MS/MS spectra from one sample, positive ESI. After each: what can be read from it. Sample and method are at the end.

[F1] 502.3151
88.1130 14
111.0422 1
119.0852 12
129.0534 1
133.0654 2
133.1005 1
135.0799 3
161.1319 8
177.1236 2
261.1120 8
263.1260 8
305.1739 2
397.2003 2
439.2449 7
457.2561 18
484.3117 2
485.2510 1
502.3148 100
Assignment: Losses from the precursor: C2H7N to 457.2561. Low-mass fragments fit 161.1319 C12H17+, 133.1005 C10H13+, 119.0852 C9H11+, 88.1130 C5H14N+. Retention time: 60 s.

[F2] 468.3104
86.0943 1
88.1129 2 C5H14N+
104.1077 4 C5H14NO+
124.9953 1
133.0866 1 C6H13O3+
184.0738 18 C5H15NO4P+
239.1426 1 C17H19O+
283.1767 5
285.2442 3 C20H31N+•
395.0901 1
409.2661 1
433.3393 2
450.3004 5
450.3559 2
451.1623 2
451.3568 2
451.3793 2
468.3065 100 C22H47NO7P+ (precursor)
Assignment: The ion is C22H47NO7P+. Class: Glycerophospholipids. A better scan would help confirm this. Retention time: 69 s.

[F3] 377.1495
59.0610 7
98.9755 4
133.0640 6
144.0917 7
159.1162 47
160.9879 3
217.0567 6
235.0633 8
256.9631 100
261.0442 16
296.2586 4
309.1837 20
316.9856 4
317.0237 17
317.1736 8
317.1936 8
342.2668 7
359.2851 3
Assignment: Best ion formula, uncertain: C22H26KO3+. This ion alone may not settle the call. Retention time: 94 s.

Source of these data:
Organism: Mus musculus
Sample metadata: strain: C57BL/6; time: 24 weeks of age; material: sciatic nerve; treatment: high-fat diet, diet reversed to control
Project: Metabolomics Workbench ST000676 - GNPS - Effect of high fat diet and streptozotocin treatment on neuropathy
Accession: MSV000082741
